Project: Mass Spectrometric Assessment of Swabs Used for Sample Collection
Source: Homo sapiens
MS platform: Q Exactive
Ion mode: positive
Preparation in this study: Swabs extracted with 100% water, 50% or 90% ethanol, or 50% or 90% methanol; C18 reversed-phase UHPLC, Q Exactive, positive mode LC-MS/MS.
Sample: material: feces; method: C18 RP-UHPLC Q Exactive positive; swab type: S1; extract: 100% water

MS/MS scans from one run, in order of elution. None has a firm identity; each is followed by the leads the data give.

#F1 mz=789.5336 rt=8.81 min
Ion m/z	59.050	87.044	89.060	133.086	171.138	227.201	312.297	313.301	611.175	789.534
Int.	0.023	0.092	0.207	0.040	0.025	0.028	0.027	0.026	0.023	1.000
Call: Low-mass fragments fit 171.138 C10H19O2+, 89.060 C4H9O2+, 87.044 C4H7O2+. Commonly read as 89.060 (polyethylene glycol unit), though other structures fit.

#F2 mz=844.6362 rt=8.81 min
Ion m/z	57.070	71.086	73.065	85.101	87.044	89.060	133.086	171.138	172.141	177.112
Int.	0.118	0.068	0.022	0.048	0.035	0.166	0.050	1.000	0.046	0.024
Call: Low-mass fragments fit 171.138 C10H19O2+, 89.060 C4H9O2+, 71.086 C5H11+, 57.070 C4H9+. Commonly read as 89.060 (polyethylene glycol unit), though other structures fit.

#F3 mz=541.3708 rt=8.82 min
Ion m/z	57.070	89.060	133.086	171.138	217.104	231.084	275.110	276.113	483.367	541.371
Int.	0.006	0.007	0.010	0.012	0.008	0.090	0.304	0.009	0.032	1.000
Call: [M+Na]+ of C28H54O8; probably CCCCCCCCCCCCCCCCCC(=O)OCCOCCOCCOCCOCC(=O)O or a near isomer. Likely class: Carboxylic acids and derivatives. Confidence 0.77.
Candidates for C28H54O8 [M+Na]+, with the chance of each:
  CCCCCCCCCCCCCCCCCC(=O)OCCOCCOCCOCCOCC(=O)O, p=77%
  not listed, p=23%
Fragment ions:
  231.084 = C8H16NaO6+
  275.110 = C10H20NaO7+
  541.371 = C28H54NaO8+ precursor

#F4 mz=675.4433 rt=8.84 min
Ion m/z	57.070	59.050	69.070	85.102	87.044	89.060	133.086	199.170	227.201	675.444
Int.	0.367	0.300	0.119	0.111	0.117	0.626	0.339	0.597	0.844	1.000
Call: Tentative composition C37H64NaO9+. Another ion of the same compound would help confirm this. Confidence 0.71.
Fragment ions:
  57.070 = C4H9+
  59.050 = C3H7O+
  69.070 = C5H9+
  85.102 = C6H13+
  87.044 = C4H7O2+
  199.170 = C12H23O2+
  227.201 = C14H27O2+
  675.444 = C37H64NaO9+ precursor

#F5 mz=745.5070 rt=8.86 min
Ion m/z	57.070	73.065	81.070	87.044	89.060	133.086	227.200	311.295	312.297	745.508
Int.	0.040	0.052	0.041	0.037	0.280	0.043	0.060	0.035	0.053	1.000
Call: [M+Na]+ of C38H74O12; a weak lead is CCCCCCCCCCCC(=O)OCCOCCOCCOCCOCCOCCOCCOCCOCCOC(=O)CCCCCCC or something close to it. Another ion of the same compound would help confirm this. Confidence 0.57.
Fragment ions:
  57.070 = C4H9+
  73.065 = C4H9O+
  81.070 = C6H9+
  87.044 = C4H7O2+
  89.060 = C4H9O2+
  227.200 = C14H27O2+
  311.295 = C20H39O2+
  745.508 = C38H74NaO12+ precursor

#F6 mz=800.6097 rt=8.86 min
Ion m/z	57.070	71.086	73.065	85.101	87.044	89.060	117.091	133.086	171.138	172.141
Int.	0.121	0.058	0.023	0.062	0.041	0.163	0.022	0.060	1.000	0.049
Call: Low-mass fragments fit 171.138 C10H19O2+, 89.060 C4H9O2+, 85.101 C6H13+, 71.086 C5H11+, 57.070 C4H9+. Commonly read as 89.060 (polyethylene glycol unit), though other structures fit.

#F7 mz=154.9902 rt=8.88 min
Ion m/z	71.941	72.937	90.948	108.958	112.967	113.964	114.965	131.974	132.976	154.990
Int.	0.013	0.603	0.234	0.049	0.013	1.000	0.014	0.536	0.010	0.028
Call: Reads as inorganic or metal-containing ion. Confidence 0.80.

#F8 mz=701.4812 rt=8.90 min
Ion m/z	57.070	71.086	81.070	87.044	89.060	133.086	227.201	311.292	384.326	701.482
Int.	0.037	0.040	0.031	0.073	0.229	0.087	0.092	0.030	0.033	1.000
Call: Low-mass fragments fit 89.060 C4H9O2+, 87.044 C4H7O2+, 81.070 C6H9+, 71.086 C5H11+, 57.070 C4H9+. Commonly read as 89.060 (polyethylene glycol unit), though other structures fit.

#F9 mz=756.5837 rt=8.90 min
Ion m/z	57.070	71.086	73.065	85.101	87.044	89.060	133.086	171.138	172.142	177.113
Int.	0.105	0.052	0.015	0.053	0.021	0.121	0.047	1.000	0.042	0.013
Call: Low-mass fragments fit 171.138 C10H19O2+, 89.060 C4H9O2+, 85.101 C6H13+, 71.086 C5H11+, 57.070 C4H9+.

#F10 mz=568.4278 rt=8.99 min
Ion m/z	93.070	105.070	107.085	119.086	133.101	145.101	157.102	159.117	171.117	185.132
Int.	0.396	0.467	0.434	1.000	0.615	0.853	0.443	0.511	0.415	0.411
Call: Low-mass fragments fit 171.117 C13H15+, 159.117 C12H15+, 157.102 C12H13+, 145.101 C11H13+, 119.086 C9H11+, 107.085 C8H11+, 105.070 C8H9+, 93.070 C7H9+. Tentative formulas, best first: C36H59NO2P+ (score 0.16, explains 100%).

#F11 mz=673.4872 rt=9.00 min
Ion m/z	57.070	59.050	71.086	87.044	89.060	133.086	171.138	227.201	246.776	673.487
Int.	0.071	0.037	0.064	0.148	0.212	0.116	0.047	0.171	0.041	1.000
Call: Tentative formulas, best first: C37H69O10+ (score 0.50, explains 68%). The first would be C37H68O10 as [M+H]+. Under C37H69O10+: fragment formulas: 227.201 C14H27O2+, 171.138 C10H19O2+, 87.044 C4H7O2+, 71.086 C5H11+, 59.050 C3H7O+, 57.070 C4H9+.

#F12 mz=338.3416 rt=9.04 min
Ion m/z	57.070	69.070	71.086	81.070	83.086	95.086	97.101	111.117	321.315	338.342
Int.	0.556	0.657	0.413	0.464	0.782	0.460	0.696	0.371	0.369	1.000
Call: Likely formula C22H43NO ([M+H]+, ion C22H44NO+). Likely class: Fatty Acyls. Confidence 0.95.
Fragment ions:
  57.070 = C4H9+
  69.070 = C5H9+
  71.086 = C5H11+
  81.070 = C6H9+
  83.086 = C6H11+
  95.086 = C7H11+
  97.101 = C7H13+
  111.117 = C8H15+
  321.315 = C22H41O+
  338.342 = C22H44NO+ precursor

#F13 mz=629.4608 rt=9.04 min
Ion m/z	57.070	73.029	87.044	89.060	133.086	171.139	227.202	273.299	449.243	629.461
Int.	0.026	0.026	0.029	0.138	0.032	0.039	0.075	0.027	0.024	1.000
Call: Tentative composition C33H66NaO9+. Another ion of the same compound would help confirm this. Confidence 0.68.
Fragment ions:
  57.070 = C4H9+
  73.029 = C3H5O2+
  87.044 = C4H7O2+
  171.139 = C10H19O2+
  629.461 = C33H66NaO9+ precursor

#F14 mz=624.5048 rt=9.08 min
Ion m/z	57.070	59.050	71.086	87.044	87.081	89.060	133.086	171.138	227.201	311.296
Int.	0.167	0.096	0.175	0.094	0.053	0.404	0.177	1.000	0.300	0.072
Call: Tentative composition C33H70NO9+. Confidence 0.69.
Fragment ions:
  57.070 = C4H9+
  59.050 = C3H7O+
  71.086 = C5H11+
  87.044 = C4H7O2+
  87.081 = C5H11O+
  171.138 = C10H19O2+
  227.201 = C14H27O2+
  311.296 = C20H39O2+

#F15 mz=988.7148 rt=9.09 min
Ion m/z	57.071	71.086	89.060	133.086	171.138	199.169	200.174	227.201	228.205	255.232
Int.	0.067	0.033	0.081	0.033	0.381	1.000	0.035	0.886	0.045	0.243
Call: Likely formula C50H98O17 ([M+NH4]+, ion C50H102NO17+). Confidence 0.75.
Candidates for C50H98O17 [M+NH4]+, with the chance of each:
  CCCCCCCCCCCC(=O)OCCOCCOCCOCCOCCOCCOCCOCCOCCOCCOCCOCCOCCOCCOC(=O)CCCCCCCCC (in silico), p=16%
  not listed, p=84%
Fragment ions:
  57.071 = C4H9+
  89.060 = C4H9O2+
  171.138 = C10H19O2+
  199.169 = C12H23O2+
  227.201 = C14H27O2+
  255.232 = C16H31O2+

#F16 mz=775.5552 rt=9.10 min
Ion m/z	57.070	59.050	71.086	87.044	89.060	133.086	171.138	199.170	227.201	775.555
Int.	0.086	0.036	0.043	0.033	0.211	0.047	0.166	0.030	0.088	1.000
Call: Low-mass fragments fit 171.138 C10H19O2+, 89.060 C4H9O2+, 87.044 C4H7O2+, 71.086 C5H11+, 59.050 C3H7O+, 57.070 C4H9+. Commonly read as 89.060 (polyethylene glycol unit), though other structures fit.

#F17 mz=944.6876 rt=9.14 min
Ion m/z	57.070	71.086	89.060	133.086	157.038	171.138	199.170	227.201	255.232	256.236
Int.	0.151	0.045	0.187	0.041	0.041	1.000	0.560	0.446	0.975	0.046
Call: Likely formula C48H94O16 ([M+NH4]+, ion C48H98NO16+). Likely class: Glycerolipids. Confidence 0.87.
Candidates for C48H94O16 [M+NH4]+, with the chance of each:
  CCCCCCCCCCCCCC(=O)OCCOCCOCCOCCOCCOCCOCCOCCOCCOCCOCCOCCOCCOC(=O)CCCCCCC (in silico), p=11%
  CCCCCCCCCCCC(=O)OCCOCCOCCOCCOCCOCCOCCOCCOCCOCCOCCOCCOCCOC(=O)CCCCCCCCC (in silico), p=10%
  not listed, p=79%
Fragment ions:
  57.070 = C4H9+
  71.086 = C5H11+
  89.060 = C4H9O2+
  171.138 = C10H19O2+
  199.170 = C12H23O2+
  227.201 = C14H27O2+
  255.232 = C16H31O2+

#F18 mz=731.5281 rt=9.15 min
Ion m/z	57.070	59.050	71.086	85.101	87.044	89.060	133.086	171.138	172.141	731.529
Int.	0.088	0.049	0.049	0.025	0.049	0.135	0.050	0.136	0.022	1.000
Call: Tentative composition C38H76NaO11+. Another ion of the same compound would help confirm this. Confidence 0.68.
Fragment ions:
  57.070 = C4H9+
  59.050 = C3H7O+
  71.086 = C5H11+
  85.101 = C6H13+
  87.044 = C4H7O2+
  171.138 = C10H19O2+
  731.529 = C38H76NaO11+ precursor

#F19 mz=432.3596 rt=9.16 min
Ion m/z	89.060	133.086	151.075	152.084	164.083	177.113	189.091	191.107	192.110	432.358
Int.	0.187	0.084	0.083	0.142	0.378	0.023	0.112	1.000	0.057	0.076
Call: Low-mass fragments fit 89.060 C4H9O2+. Commonly read as 89.060 (polyethylene glycol unit), though other structures fit.

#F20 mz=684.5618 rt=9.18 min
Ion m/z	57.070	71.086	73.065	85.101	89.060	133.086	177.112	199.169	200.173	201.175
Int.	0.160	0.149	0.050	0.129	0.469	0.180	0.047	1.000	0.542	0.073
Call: Likely formula C36H74O10 ([M+NH4]+, ion C36H78NO10+). Likely class: Organooxygen compounds. Confidence 0.82.
Candidates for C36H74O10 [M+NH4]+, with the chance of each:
  CCCCCCCCCCCCCCCCCCOCCOCCOCCOCCOCCOCCOCCOCCOCCO, p=26%
  not listed, p=74%
Fragment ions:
  57.070 = C4H9+
  71.086 = C5H11+
  73.065 = C4H9O+
  85.101 = C6H13+
  199.169 = C12H23O2+

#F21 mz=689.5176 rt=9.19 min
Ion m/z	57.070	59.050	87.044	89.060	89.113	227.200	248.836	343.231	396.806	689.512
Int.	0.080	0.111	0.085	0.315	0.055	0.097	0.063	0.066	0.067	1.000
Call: Low-mass fragments fit 89.060 C4H9O2+, 87.044 C4H7O2+, 59.050 C3H7O+, 57.070 C4H9+. Commonly read as 89.060 (polyethylene glycol unit), though other structures fit.

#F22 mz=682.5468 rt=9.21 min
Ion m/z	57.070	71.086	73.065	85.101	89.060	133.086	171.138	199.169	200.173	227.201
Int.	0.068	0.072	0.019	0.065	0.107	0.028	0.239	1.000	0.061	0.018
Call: Likely formula C36H72O10 ([M+NH4]+, ion C36H76NO10+). A better scan would help confirm this. Confidence 0.78.
Candidates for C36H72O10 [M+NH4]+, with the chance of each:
  CCCCCCCCCCCCCCCCCCCC(=O)OCCOCCOCCOCCOCCOCCOCCOCCO (in silico), p=13%
  CCCCCCCCC=CCCCCCCCCOCCOCCOCCOCCOCCOCCOCCOCCOCCO, p=4%
  not listed, p=83%
Fragment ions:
  57.070 = C4H9+
  71.086 = C5H11+
  85.101 = C6H13+
  171.138 = C10H19O2+
  199.169 = C12H23O2+

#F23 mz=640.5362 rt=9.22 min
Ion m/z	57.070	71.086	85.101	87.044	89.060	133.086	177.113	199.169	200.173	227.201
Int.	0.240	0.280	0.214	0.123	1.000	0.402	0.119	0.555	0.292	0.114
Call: [M+NH4]+ of C34H70O9; a weak lead is CCCCCCCCCCCCCCCCCCOCCOCCOCCOCCOCCOCCOCCOCCO or something close to it. Likely class: Organooxygen compounds. Confidence 0.59.
Candidates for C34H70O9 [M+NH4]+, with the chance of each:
  CCCCCCCCCCCCCCCCCCOCCOCCOCCOCCOCCOCCOCCOCCO, p=59%
  not listed, p=41%
Fragment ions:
  57.070 = C4H9+
  71.086 = C5H11+
  85.101 = C6H13+
  87.044 = C4H7O2+
  199.169 = C12H23O2+
  227.201 = C14H27O2+

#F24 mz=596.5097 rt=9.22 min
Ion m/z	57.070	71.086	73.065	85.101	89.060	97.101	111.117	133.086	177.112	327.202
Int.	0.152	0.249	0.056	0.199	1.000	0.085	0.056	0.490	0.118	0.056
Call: [M+NH4]+ of C32H66O8; a weak lead is CCCCCCCCCCCCCCCCCCOCCOCCOCCOCCOCCOCCOCCO or something close to it. Likely class: Organooxygen compounds. Confidence 0.51.
Candidates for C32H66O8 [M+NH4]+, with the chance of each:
  CCCCCCCCCCCCCCCCCCOCCOCCOCCOCCOCCOCCOCCO, p=51%
  not listed, p=49%
Fragment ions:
  57.070 = C4H9+
  71.086 = C5H11+
  73.065 = C4H9O+
  85.101 = C6H13+
  97.101 = C7H13+
  111.117 = C8H15+
  327.202 = C14H31O8+

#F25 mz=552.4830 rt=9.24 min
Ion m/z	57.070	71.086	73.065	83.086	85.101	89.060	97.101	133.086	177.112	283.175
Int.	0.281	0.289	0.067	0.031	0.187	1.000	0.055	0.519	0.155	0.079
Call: [M+NH4]+ of C30H62O7; a weak lead is CCCCCCCCCCCCCCCCCCOCCOCCOCCOCCOCCOCCO or something close to it. Likely class: Organooxygen compounds. Confidence 0.67.
Candidates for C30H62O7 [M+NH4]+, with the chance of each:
  CCCCCCCCCCCCCCCCCCOCCOCCOCCOCCOCCOCCO, p=67%
  not listed, p=33%
Fragment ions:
  57.070 = C4H9+
  71.086 = C5H11+
  73.065 = C4H9O+
  85.101 = C6H13+
  97.101 = C7H13+
  283.175 = C12H27O7+

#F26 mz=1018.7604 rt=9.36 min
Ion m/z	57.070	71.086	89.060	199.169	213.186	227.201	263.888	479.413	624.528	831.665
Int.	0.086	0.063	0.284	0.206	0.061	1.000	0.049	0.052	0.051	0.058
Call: Low-mass fragments fit 89.060 C4H9O2+, 71.086 C5H11+, 57.070 C4H9+. Commonly read as 89.060 (polyethylene glycol unit), though other structures fit.

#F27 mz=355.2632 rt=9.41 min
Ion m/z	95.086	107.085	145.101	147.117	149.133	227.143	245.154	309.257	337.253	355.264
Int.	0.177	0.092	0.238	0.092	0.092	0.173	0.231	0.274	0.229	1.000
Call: Tentatively 12-Ketolithocholic acid, CC(CCC(=O)O)C1CCC2C3CCC4CC(O)CCC4(C)C3CC(=O)C12C (C24H38O4, [M+H-2H2O]+). Likely class: Steroids and steroid derivatives. Confidence 0.68.
Candidates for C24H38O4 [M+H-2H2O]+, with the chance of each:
  12-Ketolithocholic acid, CC(CCC(=O)O)C1CCC2C3CCC4CC(O)CCC4(C)C3CC(=O)C12C, p=68%
  not listed, p=32%
Fragment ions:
  95.086 = C7H11+
  107.085 = C8H11+
  145.101 = C11H13+
  147.117 = C11H15+
  149.133 = C11H17+
  227.143 = C16H19O+
  245.154 = C16H21O2+
  337.253 = C24H33O+
  355.264 = C24H35O2+ precursor

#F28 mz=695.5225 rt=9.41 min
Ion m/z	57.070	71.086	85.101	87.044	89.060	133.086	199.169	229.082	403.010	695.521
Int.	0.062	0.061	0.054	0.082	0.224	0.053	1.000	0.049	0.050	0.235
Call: Low-mass fragments fit 89.060 C4H9O2+, 87.044 C4H7O2+, 85.101 C6H13+, 71.086 C5H11+, 57.070 C4H9+. Commonly read as 89.060 (polyethylene glycol unit), though other structures fit.

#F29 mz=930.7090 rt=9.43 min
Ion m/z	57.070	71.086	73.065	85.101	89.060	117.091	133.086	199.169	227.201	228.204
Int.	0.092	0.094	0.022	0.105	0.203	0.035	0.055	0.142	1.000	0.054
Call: Low-mass fragments fit 89.060 C4H9O2+, 85.101 C6H13+, 71.086 C5H11+. Commonly read as 89.060 (polyethylene glycol unit), though other structures fit.

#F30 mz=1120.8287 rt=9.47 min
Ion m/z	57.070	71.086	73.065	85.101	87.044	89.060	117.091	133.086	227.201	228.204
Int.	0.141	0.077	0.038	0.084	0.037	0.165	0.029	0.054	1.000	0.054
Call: Low-mass fragments fit 89.060 C4H9O2+, 85.101 C6H13+, 71.086 C5H11+, 57.070 C4H9+. Commonly read as 89.060 (polyethylene glycol unit), though other structures fit.
